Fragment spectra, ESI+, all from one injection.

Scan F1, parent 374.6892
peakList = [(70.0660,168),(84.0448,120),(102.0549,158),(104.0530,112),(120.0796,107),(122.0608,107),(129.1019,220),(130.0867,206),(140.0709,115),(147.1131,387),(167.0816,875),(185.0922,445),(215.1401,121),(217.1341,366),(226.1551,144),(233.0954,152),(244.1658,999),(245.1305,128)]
By mass alone: 167.0816 C8H11N2O2+, 147.1131 C6H15N2O2+, 130.0867 C6H12NO2+, 129.1019 C6H13N2O+, 102.0549 C4H8NO2+. tR 3.5 min.

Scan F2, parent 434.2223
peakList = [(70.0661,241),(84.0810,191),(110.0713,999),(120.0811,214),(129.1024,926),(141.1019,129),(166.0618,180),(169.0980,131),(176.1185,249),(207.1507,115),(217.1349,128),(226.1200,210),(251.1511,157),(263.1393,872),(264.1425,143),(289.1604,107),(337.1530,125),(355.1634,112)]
By mass alone: 141.1019 C7H13N2O+, 129.1024 C6H13N2O+, 120.0811 C8H10N+, 110.0713 C5H8N3+, 84.0810 C5H10N+. tR 3.6 min.

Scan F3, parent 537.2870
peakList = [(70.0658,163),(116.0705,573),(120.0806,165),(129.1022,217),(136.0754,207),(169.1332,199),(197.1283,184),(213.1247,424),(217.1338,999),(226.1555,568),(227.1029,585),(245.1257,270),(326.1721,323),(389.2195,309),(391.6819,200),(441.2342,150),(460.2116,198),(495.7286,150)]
By mass alone: 169.1332 C9H17N2O+, 136.0754 C8H10NO+, 129.1022 C6H13N2O+, 120.0806 C8H10N+, 116.0705 C5H10NO2+. tR 3.8 min.

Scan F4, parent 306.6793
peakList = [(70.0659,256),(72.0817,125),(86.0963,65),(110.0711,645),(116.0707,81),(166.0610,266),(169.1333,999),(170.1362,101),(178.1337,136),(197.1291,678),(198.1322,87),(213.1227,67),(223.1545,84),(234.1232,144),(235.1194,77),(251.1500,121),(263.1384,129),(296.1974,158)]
By mass alone: 86.0963 C5H12N+. tR 3.6 min.

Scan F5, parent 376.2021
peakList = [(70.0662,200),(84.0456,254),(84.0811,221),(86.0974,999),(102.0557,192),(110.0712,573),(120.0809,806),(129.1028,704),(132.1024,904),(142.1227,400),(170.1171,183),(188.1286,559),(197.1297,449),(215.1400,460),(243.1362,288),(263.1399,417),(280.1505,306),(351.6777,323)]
By mass alone: 142.1227 C8H16NO+, 132.1024 C6H14NO2+, 120.0809 C8H10N+, 110.0712 C5H8N3+, 84.0811 C5H10N+. tR 3.7 min.

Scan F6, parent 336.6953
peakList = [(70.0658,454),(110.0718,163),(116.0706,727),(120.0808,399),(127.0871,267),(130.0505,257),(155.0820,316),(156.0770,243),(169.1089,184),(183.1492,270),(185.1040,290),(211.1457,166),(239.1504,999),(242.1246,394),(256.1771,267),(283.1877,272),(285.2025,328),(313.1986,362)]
By mass alone: 127.0871 C6H11N2O+, 120.0808 C8H10N+, 116.0706 C5H10NO2+. tR 3.5 min.

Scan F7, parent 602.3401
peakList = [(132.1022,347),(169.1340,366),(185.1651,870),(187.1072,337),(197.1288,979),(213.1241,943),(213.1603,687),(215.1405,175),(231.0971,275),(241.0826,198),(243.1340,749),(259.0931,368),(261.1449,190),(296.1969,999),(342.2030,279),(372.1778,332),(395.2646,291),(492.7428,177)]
Tentative composition C27H48N5O10+. (p = 0.79). tR 3.8 min.
Possible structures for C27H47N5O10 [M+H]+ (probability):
- CCC(C)C(N)C(=O)NC(CC(=O)O)C(=O)NC(CCC(=O)O)C(=O)NC(C(=O)NC(CC(C)C)C(=O)O)C(C)CC, p=7%
- CCC(C)C(NC(=O)C(CCC(=O)O)NC(=O)C(CCC(=O)O)NC(=O)C(NC(=O)C(N)CC(C)C)C(C)C)C(=O)O (in silico), p=5%
- something else, p=88%

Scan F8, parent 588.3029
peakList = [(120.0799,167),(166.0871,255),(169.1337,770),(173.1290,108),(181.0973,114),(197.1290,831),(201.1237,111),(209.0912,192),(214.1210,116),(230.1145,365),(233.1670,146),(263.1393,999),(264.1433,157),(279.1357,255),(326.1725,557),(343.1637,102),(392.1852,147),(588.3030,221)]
Likely CC(C)C(NC(=O)C1CCCN1)C(=O)NC(CCC(=O)O)C(=O)N1CCCC1C(=O)NC(Cc1ccccc1)C(=O)O or a close isomer (C29H41N5O8, [M+H]+). Class: Polypeptides. (p = 0.76). tR 3.8 min.
Possible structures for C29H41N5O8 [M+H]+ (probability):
- CC(C)C(NC(=O)C1CCCN1)C(=O)NC(CCC(=O)O)C(=O)N1CCCC1C(=O)NC(Cc1ccccc1)C(=O)O, p=76%
- something else, p=24%

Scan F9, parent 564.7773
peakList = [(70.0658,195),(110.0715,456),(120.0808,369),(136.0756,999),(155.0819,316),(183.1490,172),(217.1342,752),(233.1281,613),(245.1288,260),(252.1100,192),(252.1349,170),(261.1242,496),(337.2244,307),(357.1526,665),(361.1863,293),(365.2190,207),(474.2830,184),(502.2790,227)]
By mass alone: 155.0819 C7H11N2O2+, 136.0756 C8H10NO+, 120.0808 C8H10N+, 110.0715 C5H8N3+. tR 3.8 min.

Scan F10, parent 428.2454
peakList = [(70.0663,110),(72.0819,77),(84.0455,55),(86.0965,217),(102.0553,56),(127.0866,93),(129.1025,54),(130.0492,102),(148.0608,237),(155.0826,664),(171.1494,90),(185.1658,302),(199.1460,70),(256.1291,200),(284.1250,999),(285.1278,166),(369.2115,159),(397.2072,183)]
By mass alone: 171.1494 C9H19N2O+, 148.0608 C5H10NO4+, 127.0866 C6H11N2O+, 102.0553 C4H8NO2+, 86.0965 C5H12N+. tR 3.8 min.

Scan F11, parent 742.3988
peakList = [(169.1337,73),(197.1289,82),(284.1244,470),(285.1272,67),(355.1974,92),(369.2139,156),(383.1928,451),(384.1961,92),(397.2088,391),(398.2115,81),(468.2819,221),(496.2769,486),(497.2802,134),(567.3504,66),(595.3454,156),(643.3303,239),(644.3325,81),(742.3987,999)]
Tentatively CCC(C)C(NC(=O)C(CCC(=O)O)NC(=O)CNC(=O)C1CCCN1C(=O)C(N)C(C)C)C(=O)NC(C(=O)NC(CCC(=O)O)C(=O)O)C(C)C or a related isomer (C33H55N7O12, [M+H]+). (p = 0.62). tR 3.5 min.
Possible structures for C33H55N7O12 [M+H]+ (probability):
- CCC(C)C(NC(=O)C(CCC(=O)O)NC(=O)CNC(=O)C1CCCN1C(=O)C(N)C(C)C)C(=O)NC(C(=O)NC(CCC(=O)O)C(=O)O)C(C)C, p=62%
- CC(C)CC(NC(=O)C(CCC(=O)O)NC(=O)CNC(=O)C1CCCN1C(=O)C(N)C(C)C)C(=O)NC(C(=O)NC(CCC(=O)O)C(=O)O)C(C)C (in silico), p=3%
- something else, p=35%

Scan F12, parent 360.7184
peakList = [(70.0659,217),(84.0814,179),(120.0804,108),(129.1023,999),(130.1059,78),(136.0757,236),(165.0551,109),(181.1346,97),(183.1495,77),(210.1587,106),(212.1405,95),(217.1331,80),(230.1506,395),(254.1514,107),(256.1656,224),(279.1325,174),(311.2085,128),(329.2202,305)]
By mass alone: 136.0757 C8H10NO+, 129.1023 C6H13N2O+, 120.0804 C8H10N+. tR 3.5 min.

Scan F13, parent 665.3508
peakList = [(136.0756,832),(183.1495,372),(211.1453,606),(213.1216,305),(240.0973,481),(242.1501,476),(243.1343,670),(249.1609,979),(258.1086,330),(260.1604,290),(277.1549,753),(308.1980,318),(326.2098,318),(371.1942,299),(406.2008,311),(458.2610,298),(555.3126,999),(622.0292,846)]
Tentative composition C31H49N6O10+. (p = 0.79). tR 3.8 min.
Possible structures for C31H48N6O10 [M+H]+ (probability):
- CCC(C)C(NC(=O)C(CCC(N)=O)NC(=O)C(CCC(=O)O)NC(=O)C(CC(C)C)NC(=O)C(N)Cc1ccc(O)cc1)C(=O)O (in silico), p=8%
- CC(C)CC(N)C(=O)NC(CC(C)C)C(=O)NC(Cc1ccc(O)cc1)C(=O)NC(CCC(N)=O)C(=O)NC(CCC(=O)O)C(=O)O, p=5%
- CC(C)CC(NC(=O)C(N)Cc1ccc(O)cc1)C(=O)NC(CCC(=O)O)C(=O)NC(CC(C)C)C(=O)NC(CCC(N)=O)C(=O)O (in silico), p=3%
- CCC(C)C(NC(=O)C(N)Cc1ccc(O)cc1)C(=O)NC(CCC(=O)O)C(=O)NC(C(=O)NC(CCC(N)=O)C(=O)O)C(C)CC (in silico), p=3%
- something else, p=81%

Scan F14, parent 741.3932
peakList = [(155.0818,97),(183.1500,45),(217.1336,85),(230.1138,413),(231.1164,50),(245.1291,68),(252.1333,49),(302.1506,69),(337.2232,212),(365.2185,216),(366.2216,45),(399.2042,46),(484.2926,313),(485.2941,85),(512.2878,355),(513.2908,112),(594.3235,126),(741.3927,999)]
Tentatively CCC(C)C(NC(=O)C1CCCN1C(=O)CNC(=O)C1CCCN1C(=O)C(N)Cc1ccccc1)C(=O)N1CCCC1C(=O)NC(CC(N)=O)C(=O)O or a related isomer (C36H52N8O9, [M+H]+). (p = 0.55). tR 3.9 min.
Possible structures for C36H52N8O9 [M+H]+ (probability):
- CCC(C)C(NC(=O)C1CCCN1C(=O)CNC(=O)C1CCCN1C(=O)C(N)Cc1ccccc1)C(=O)N1CCCC1C(=O)NC(CC(N)=O)C(=O)O, p=55%
- CC(C)CC(NC(=O)C1CCCN1C(=O)CNC(=O)C1CCCN1C(=O)C(N)Cc1ccccc1)C(=O)N1CCCC1C(=O)NC(CC(N)=O)C(=O)O (in silico), p=3%
- something else, p=42%

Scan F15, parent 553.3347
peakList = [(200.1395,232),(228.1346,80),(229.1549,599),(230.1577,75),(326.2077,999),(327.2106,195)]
Tentatively CCC(C)C(NC(=O)C(N)CC(N)=O)C(=O)N1CCCC1C(=O)N1CCCC1C(=O)NC(CC(C)C)C(=O)O or a related isomer (C26H44N6O7, [M+H]+). (p = 0.53). tR 3.9 min.
Possible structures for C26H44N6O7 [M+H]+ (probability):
- CCC(C)C(NC(=O)C(N)CC(N)=O)C(=O)N1CCCC1C(=O)N1CCCC1C(=O)NC(CC(C)C)C(=O)O, p=30%
- CCC(C)C(NC(=O)C1CCCN1C(=O)C1CCCN1C(=O)C(NC(=O)C(N)CC(N)=O)C(C)CC)C(=O)O (in silico), p=10%
- something else, p=60%

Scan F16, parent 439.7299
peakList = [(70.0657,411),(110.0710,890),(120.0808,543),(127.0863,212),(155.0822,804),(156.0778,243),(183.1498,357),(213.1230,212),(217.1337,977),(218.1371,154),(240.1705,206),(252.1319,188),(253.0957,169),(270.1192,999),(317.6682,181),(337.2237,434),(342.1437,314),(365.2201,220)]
By mass alone: 127.0863 C6H11N2O+, 120.0808 C8H10N+, 110.0710 C5H8N3+. tR 3.5 min.

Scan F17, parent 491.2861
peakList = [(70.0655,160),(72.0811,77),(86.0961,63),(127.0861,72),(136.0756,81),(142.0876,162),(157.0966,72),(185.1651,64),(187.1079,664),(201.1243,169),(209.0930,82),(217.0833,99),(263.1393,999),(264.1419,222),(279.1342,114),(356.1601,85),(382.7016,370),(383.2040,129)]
C25H39N4O6+; most likely C25H38N4O6 as [M+H]+. No structure assigned. This scan alone may not settle the call. (p = 0.87). tR 3.6 min.
Possible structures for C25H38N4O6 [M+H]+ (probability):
- CCC(C)C(NC(=O)C(N)C(C)C)C(=O)N1CCCC1C(=O)NC(Cc1ccc(O)cc1)C(=O)O (in silico), p=4%
- CC(C)CC(N)C(=O)NC(C(=O)N1CCCC1C(=O)NC(Cc1ccc(O)cc1)C(=O)O)C(C)C (in silico), p=3%
- CCC(C)C(N)C(=O)NC(C(=O)N1CCCC1C(=O)NC(Cc1ccc(O)cc1)C(=O)O)C(C)C (in silico), p=3%
- something else, p=90%

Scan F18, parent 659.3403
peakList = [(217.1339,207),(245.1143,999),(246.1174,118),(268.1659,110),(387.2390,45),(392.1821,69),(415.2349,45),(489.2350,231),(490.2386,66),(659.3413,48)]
Likely CC(NC(=O)C(N)C(C)C)C(=O)N1CCCC1C(=O)NC(Cc1ccccc1)C(=O)N1CCCC1C(=O)NC(CCC(=O)O)C(=O)O or a close isomer (C32H46N6O9, [M+H]+). (p = 0.80). tR 3.7 min.
Possible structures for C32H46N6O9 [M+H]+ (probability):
- CC(NC(=O)C(N)C(C)C)C(=O)N1CCCC1C(=O)NC(Cc1ccccc1)C(=O)N1CCCC1C(=O)NC(CCC(=O)O)C(=O)O, p=80%
- something else, p=20%

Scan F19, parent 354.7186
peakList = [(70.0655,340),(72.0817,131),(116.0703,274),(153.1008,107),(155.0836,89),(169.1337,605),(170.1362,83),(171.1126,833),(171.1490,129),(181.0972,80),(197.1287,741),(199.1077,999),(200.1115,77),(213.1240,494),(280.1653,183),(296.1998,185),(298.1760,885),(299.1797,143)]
By mass alone: 116.0703 C5H10NO2+, 70.0655 C4H8N+. tR 3.7 min.

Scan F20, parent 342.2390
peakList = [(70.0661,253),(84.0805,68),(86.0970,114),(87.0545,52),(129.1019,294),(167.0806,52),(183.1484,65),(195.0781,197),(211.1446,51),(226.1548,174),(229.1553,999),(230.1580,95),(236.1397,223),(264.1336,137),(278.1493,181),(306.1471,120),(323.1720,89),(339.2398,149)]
Likely diprotin A, CCC(C)C(N)C(=O)N1CCCC1C(=O)NC(C(=O)O)C(C)CC or a close isomer (C17H31N3O4, [M+H]+). (p = 0.76). tR 3.7 min.

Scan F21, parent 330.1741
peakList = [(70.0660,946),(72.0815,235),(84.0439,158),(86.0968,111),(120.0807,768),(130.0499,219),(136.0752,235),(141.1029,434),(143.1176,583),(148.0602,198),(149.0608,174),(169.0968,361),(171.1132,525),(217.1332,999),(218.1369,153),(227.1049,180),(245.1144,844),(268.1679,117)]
By mass alone: 171.1132 C8H15N2O2+, 143.1176 C7H15N2O+, 136.0752 C8H10NO+, 130.0499 C5H8NO3+, 120.0807 C8H10N+. tR 3.7 min.

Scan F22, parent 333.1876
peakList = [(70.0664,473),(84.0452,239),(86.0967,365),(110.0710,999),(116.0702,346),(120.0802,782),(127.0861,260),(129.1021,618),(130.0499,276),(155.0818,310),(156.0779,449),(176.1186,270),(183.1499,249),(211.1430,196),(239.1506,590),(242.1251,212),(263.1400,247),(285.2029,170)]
By mass alone: 130.0499 C5H8NO3+, 129.1021 C6H13N2O+, 116.0702 C5H10NO2+, 110.0710 C5H8N3+, 86.0967 C5H12N+. tR 3.5 min.

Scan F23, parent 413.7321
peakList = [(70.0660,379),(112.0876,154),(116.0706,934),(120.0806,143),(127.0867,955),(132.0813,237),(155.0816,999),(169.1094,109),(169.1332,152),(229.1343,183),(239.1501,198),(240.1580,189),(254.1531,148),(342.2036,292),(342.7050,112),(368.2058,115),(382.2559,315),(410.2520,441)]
By mass alone: 169.1332 C9H17N2O+, 155.0816 C7H11N2O2+, 132.0813 C9H10N+, 127.0867 C6H11N2O+, 116.0706 C5H10NO2+. tR 3.6 min.

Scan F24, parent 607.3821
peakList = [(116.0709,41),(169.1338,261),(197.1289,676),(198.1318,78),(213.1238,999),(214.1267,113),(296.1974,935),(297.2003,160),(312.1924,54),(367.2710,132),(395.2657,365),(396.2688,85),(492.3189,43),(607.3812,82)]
Tentatively CC(C)C(NC(=O)C1CCCN1)C(=O)NC(C(=O)NC(C(=O)N1CCCC1C(=O)N1CCCC1C(=O)O)C(C)C)C(C)C or a related isomer (C30H50N6O7, [M+H]+). Class: Polypeptides. (p = 0.65). tR 3.6 min.
Possible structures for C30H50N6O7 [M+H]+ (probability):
- CC(C)C(NC(=O)C1CCCN1)C(=O)NC(C(=O)NC(C(=O)N1CCCC1C(=O)N1CCCC1C(=O)O)C(C)C)C(C)C, p=65%
- CC(C)C(N)C(=O)N1CCCC1C(=O)NC(C(=O)NC(C(=O)N1CCCC1C(=O)N1CCCC1C(=O)O)C(C)C)C(C)C (in silico), p=4%
- something else, p=31%

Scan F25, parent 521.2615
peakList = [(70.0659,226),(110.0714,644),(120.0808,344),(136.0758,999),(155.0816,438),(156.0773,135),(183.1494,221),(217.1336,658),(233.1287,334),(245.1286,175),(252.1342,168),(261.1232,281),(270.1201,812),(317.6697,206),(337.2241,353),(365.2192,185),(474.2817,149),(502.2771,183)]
By mass alone: 155.0816 C7H11N2O2+, 136.0758 C8H10NO+, 120.0808 C8H10N+, 110.0714 C5H8N3+. tR 3.8 min.

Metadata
Source given for the study: food metagenome
MS platform: maXis
Method: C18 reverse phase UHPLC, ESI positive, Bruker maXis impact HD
Setting: solid material, frozen
Material: Cheese_cow_semi_hard_or_soft
Extract: ethanol-water (19:1)
Project: GFOP - Food - Beverage - Data set 1
